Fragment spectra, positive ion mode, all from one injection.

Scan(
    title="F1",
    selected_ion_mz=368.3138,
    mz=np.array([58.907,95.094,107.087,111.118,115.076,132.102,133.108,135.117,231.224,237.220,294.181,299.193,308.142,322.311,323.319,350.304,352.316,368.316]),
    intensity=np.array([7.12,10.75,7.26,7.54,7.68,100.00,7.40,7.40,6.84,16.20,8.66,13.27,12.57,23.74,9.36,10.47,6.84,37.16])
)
Tentative composition C22H42NO3+. (p = 0.57). RT = 466 s.
Annotated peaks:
- 107.087 C8H11+
- 111.118 C8H15+
- 115.076 C6H11O2+
- 132.102 C6H14NO2+
- 135.117 C10H15+
- 237.220 C16H29O+ (C6H13NO2 lost)
- 322.311 C21H40NO+ (CH2O2 lost)
- 350.304 C22H40NO2+ (H2O lost)
- 368.316 C22H42NO3+ (precursor)

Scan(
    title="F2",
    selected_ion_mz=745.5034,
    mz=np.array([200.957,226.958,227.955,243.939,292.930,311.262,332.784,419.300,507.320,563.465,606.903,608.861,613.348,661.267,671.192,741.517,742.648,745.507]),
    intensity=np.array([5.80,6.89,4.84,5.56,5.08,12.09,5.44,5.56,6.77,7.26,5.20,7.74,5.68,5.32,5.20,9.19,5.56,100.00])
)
Tentative composition C40H74O10P+. RT = 575 s

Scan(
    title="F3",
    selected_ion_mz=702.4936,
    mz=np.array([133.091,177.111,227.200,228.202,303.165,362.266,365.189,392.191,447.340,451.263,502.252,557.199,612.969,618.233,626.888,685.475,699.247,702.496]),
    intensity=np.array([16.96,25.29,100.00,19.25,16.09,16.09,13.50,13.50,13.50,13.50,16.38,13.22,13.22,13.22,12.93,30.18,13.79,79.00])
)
Tentative composition C34H72NO13+. This scan alone may not settle the call. RT = 353 s

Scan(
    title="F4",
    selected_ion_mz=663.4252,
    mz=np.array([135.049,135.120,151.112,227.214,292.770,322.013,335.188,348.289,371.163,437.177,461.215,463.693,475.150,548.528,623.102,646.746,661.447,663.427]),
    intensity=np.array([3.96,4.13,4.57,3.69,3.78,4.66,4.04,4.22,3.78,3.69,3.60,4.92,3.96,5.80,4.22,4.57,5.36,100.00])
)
Tentative composition C32H64NaO12+. Another ion of the same compound would help confirm this. RT = 353 s

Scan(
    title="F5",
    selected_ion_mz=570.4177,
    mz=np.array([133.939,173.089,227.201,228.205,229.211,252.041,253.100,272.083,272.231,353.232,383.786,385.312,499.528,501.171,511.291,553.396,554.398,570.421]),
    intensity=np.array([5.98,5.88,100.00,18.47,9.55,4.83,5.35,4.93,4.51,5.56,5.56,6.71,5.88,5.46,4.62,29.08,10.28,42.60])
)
Tentatively CCCCCCCCCCCC(=O)OCCOCCOCCOCCOCCOCCOCCOCCO or a related isomer (C28H56O10, [M+NH4]+). This scan alone may not settle the call. (p = 0.63). RT = 358 s.
Annotated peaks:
- 227.201 C14H27O2+
- 553.396 C28H57O10+ (NH3 lost)
- 570.421 C28H60NO10+ (precursor)
Ranked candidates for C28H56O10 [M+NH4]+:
- CCCCCCCCCCCC(=O)OCCOCCOCCOCCOCCOCCOCCOCCO 63%
- not listed 37%

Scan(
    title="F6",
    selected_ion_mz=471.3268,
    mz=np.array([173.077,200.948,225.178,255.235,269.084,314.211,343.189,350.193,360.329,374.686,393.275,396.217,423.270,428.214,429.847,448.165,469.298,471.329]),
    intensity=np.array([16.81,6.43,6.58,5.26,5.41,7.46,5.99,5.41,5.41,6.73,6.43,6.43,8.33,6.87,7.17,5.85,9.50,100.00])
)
Tentative composition C24H48NaO7+. Another ion of the same compound would help confirm this. RT = 444 s

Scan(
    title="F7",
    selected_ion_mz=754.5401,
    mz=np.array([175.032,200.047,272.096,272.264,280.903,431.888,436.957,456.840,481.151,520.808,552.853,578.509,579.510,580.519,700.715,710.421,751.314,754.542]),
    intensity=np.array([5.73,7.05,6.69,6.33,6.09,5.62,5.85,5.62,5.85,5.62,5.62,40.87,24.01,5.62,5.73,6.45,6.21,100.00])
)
Tentative composition C40H78NNaO8P+. Another ion of the same compound would help confirm this. RT = 620 s

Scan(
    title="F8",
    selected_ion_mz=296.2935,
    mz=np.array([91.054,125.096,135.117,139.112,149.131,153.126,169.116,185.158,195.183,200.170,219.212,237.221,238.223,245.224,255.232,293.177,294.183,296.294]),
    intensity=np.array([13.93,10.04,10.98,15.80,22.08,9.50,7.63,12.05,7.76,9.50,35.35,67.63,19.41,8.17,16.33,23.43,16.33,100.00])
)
Tentative composition C19H38NO+. This scan alone may not settle the call. (p = 0.77). RT = 467 s.
Annotated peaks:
- 91.054 C7H7+
- 125.096 C8H13O+ (C11H25N lost)
- 135.117 C10H15+ (C9H23NO lost)
- 139.112 C9H15O+ (C10H23N lost)
- 149.131 C11H17+ (C8H21NO lost)
- 153.126 C10H17O+ (C9H21N lost)
- 219.212 C16H27+ (C3H11NO lost)
- 237.221 C16H29O+ (C3H9N lost)
- 296.294 C19H38NO+ (precursor)

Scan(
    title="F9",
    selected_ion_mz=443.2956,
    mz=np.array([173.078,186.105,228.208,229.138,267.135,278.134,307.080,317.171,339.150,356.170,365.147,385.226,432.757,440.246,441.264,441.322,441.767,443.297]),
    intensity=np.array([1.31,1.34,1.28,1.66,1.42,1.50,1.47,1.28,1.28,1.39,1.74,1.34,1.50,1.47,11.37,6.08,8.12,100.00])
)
Tentative composition C22H44NaO7+. Another ion of the same compound would help confirm this. RT = 364 s

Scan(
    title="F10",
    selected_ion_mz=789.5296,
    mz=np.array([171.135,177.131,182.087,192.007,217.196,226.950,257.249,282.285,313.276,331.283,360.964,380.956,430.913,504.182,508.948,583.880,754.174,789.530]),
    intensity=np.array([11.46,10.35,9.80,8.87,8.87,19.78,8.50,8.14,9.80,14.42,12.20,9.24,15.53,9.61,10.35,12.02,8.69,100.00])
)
The ion is C40H78NaO13+. Another ion of the same compound would help confirm this. RT = 570 s

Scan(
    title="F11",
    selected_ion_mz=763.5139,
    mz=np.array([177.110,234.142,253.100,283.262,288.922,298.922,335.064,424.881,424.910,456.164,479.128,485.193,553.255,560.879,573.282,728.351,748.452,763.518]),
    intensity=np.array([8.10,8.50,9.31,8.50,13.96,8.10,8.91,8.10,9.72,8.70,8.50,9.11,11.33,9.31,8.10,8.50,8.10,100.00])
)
Tentative composition C38H76NaO13+. Another ion of the same compound would help confirm this. RT = 498 s

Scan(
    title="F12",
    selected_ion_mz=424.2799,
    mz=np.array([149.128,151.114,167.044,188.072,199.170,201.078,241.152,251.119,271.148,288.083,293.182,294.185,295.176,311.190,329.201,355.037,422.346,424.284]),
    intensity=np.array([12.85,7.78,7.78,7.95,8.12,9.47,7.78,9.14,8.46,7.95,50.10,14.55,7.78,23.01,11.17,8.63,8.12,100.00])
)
Tentative composition C25H39NNaO3+. Another ion of the same compound would help confirm this. RT = 467 s

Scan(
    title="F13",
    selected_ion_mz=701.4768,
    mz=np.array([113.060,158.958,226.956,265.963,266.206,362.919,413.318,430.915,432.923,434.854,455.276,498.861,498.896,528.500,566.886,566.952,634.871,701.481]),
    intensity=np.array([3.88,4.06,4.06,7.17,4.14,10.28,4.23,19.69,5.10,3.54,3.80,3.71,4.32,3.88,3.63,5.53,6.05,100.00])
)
Tentative composition C36H70NaO11+. Another ion of the same compound would help confirm this. RT = 579 s

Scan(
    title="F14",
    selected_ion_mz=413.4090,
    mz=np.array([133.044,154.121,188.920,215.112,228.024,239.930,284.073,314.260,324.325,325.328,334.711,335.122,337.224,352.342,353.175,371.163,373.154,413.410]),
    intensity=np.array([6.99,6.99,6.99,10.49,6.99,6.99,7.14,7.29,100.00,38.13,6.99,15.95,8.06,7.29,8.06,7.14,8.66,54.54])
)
Tentative composition C25H53N2O2+. (p = 0.57). RT = 362 s.
Annotated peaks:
- 154.121 C9H16NO+
- 324.325 C21H42NO+ (C4H11NO lost)
- 413.410 C25H53N2O2+ (precursor)
Ranked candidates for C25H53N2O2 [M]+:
- CCCCCCCCCCCCCCCCCC(=O)NCCC[N+](C)(C)CCO 45%
- not listed 55%

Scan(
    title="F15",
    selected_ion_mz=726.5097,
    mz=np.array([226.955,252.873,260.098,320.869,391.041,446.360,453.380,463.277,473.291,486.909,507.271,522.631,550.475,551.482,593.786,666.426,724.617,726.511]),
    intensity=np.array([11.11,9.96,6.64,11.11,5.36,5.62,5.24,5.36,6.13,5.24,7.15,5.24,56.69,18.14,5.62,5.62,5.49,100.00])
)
Tentative composition C38H73NNaO10+. (p = 0.57). RT = 588 s.
Annotated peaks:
- 260.098 C7H18NO9+
- 446.360 C26H49NNaO3+
- 550.475 C32H65NNaO4+ (C6H8O6 lost)
- 726.511 C38H73NNaO10+ (precursor)
Ranked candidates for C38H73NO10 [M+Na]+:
- Alpha-Galactouronosylceramide II, CCCCCCCCCCCCCCCC(O)C(COC1OC(C(=O)O)C(O)C(O)C1O)NC(=O)C(O)CCCCCCCCCCCC 38%
- not listed 62%

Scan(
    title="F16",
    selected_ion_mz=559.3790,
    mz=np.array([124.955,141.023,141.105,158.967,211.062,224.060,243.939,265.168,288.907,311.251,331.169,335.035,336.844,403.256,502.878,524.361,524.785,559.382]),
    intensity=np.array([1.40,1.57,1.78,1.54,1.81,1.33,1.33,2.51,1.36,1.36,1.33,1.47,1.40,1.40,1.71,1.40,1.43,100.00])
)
Tentative composition C28H56NaO9+. Another ion of the same compound would help confirm this. RT = 440 s

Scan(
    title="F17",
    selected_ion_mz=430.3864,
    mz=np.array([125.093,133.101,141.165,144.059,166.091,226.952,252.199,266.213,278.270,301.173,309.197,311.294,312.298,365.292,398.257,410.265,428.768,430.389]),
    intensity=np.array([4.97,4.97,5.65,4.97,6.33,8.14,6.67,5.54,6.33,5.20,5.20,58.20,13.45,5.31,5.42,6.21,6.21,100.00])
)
Tentative composition C25H52NO4+. The call may need more than this one scan. (p = 0.56). RT = 408 s.
Annotated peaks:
- 133.101 C10H13+
- 141.165 C10H21+
- 311.294 C20H39O2+ (C5H13NO2 lost)
- 430.389 C25H52NO4+ (precursor)
Ranked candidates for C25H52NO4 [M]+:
- bis(2-hydroxyethyl)-methyl-(2-octadecanoyloxyethyl)azanium, CCCCCCCCCCCCCCCCCC(=O)OCC[N+](C)(CCO)CCO 21%
- not listed 79%

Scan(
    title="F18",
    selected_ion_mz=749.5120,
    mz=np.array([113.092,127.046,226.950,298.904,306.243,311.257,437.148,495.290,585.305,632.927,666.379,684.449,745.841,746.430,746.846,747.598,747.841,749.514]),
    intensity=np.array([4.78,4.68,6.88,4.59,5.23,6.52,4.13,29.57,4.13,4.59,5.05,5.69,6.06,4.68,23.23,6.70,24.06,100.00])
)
Tentatively the lipid PA 40:6 (C43H73O8P, [M+H]+). RT = 689 s

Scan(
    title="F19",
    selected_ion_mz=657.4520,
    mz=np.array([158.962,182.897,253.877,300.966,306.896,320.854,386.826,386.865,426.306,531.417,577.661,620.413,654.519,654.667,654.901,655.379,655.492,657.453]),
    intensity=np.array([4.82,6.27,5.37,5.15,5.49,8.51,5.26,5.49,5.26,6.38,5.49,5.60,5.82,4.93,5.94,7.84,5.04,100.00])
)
Tentative composition C34H66NaO10+. Another ion of the same compound would help confirm this. RT = 585 s

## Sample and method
Organism: Cyanobacteria
MS platform: maXis
Preparation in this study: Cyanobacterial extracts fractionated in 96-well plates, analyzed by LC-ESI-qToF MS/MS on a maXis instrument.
Method: LC-ESI-qToF MS/MS, maXis
Project: Cyanobacteria
Repository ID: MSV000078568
